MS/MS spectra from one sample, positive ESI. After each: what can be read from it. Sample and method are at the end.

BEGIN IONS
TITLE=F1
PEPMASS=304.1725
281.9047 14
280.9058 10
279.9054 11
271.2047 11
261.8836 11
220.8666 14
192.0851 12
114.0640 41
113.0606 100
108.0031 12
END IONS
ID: Ion formula C14H26NO6+; adduct and structure open. A better scan would help confirm this. It comes off at 9.5 min.

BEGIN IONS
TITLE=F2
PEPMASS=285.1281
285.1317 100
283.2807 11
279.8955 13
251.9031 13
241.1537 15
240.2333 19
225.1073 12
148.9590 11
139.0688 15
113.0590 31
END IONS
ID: Losses from the precursor: C2H4O2 to 225.1073, C6H10O4 to 139.0688. It comes off at 9.6 min.

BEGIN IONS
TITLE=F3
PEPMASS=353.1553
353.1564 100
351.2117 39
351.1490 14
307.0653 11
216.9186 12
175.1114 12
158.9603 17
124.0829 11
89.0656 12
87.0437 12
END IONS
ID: Fragments with one fitting formula: 87.0437 C4H7O2+. It comes off at 9.7 min.

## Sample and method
Acquired on: maXis
Sample metadata: run type: blank; method: reverse phase C18, positive ESI, Maxis Impact II
Data set: Lululemon clothes study
